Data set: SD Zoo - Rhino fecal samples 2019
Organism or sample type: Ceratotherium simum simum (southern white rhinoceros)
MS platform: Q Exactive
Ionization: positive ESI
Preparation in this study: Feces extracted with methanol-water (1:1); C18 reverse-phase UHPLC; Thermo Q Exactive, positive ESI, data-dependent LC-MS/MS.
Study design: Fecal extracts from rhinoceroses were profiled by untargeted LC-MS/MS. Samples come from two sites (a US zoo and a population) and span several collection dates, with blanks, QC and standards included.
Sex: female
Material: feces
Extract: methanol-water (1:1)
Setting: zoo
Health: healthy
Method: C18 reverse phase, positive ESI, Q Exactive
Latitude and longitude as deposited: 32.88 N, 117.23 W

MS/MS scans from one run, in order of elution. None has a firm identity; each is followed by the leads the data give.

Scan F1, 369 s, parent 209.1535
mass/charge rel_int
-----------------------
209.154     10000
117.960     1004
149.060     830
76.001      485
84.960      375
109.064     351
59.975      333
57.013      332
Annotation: Best ion formula, uncertain: C13H21O2+. This scan alone may not settle the call.

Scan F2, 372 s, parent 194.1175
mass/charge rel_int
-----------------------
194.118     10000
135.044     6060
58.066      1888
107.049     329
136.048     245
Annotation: Mass differences fit C3H9N to 135.044. Tentatively (4-carboxyphenyl)methyl-trimethylazanium, C[N+](C)(C)Cc1ccc(C(=O)O)cc1 (C11H16NO2, [M]+).
Candidates for C11H16NO2 [M]+, with the chance of each: 58% (4-carboxyphenyl)methyl-trimethylazanium, C[N+](C)(C)Cc1ccc(C(=O)O)cc1 | 6% (3-carboxyphenyl)methyl-trimethylazanium, C[N+](C)(C)Cc1cccc(C(=O)O)c1 | 36% other

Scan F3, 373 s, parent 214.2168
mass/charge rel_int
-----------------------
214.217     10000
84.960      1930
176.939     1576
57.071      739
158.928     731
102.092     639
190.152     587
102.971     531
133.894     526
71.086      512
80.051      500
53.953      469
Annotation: Best ion formula, uncertain: C13H28NO+. The call may need more than this one scan.

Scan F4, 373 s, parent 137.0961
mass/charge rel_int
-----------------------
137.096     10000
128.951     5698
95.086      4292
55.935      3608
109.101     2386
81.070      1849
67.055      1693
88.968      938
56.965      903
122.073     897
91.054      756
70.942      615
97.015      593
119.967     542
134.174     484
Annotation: Mass differences fit CO to 109.101, C2H2O to 95.086, C2H6O to 91.054. The ion is C9H13O+.

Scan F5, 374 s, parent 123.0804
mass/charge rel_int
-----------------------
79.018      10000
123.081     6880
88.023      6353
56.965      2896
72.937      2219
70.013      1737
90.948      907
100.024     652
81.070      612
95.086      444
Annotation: Assigned ions: 81.070 C6H9+, 79.018 C5H3O+. Ion C8H11O+, likely [M+H]+ of C8H10O; structure open.

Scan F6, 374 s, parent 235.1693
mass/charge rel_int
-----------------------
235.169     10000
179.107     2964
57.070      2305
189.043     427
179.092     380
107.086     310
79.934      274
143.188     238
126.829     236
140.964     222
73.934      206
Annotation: Mass differences fit C4H8 to 179.107. Assigned ions: 179.107 C11H15O2+, 107.086 C8H11+, 57.070 C4H9+. Likely 3,5-Ditert-butyl-4-hydroxybenzaldehyde, CC(C)(C)c1cc(C=O)cc(C(C)(C)C)c1O (C15H22O2, [M+H]+).
Candidates for C15H22O2 [M+H]+, with the chance of each: 85% 3,5-Ditert-butyl-4-hydroxybenzaldehyde, CC(C)(C)c1cc(C=O)cc(C(C)(C)C)c1O | 6% 3,5-Di-tert-butylsalicylaldehyde, CC(C)(C)c1cc(C=O)c(O)c(C(C)(C)C)c1 | 9% other

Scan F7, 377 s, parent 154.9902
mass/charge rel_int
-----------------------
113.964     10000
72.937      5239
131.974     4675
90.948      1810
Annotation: Likely inorganic or metal-containing ion.

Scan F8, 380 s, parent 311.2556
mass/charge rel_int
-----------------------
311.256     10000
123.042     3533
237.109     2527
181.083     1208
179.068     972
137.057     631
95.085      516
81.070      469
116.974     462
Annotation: Fragments with one fitting formula: 95.085 C7H11+, 81.070 C6H9+. No formula scored well. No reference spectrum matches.

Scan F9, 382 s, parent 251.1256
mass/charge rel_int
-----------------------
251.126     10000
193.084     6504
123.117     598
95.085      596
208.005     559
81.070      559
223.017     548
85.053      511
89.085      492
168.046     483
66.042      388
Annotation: Best ion formula, uncertain: C12H20NaO4+.

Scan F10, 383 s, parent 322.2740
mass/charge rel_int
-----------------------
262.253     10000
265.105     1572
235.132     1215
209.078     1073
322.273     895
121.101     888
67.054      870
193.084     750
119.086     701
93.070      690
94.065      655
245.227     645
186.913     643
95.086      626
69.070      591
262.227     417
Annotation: Mass differences fit C2H4O2 to 262.253. A weak lead: Cer 20:2;O2, C20H37NO3, [M+H-H2O]+.

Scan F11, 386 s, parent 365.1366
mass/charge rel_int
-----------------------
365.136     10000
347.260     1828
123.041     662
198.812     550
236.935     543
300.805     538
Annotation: Best ion formula, uncertain: C20H22NaO5+. This scan alone may not settle the call.

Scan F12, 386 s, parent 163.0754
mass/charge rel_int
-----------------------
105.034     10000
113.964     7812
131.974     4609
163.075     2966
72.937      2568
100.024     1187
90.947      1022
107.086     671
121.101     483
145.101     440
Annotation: The ion is C10H11O2+. Some main peaks are unassigned, so the spectrum may be mixed.

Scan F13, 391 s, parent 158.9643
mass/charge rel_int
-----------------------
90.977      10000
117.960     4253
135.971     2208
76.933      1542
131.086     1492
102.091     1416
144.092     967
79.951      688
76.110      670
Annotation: Likely inorganic or metal-containing ion.

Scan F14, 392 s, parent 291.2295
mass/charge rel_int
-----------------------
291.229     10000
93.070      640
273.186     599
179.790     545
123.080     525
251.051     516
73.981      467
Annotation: The ion is C17H32NaO2+. This ion alone may not settle the call.

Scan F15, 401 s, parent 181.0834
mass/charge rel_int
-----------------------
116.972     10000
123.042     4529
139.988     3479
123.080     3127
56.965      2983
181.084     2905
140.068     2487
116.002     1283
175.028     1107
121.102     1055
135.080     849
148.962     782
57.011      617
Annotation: Best ion formula, uncertain: C8H14NaO3+. The call may need more than this one scan. Some main peaks are unassigned, so the spectrum may be mixed.
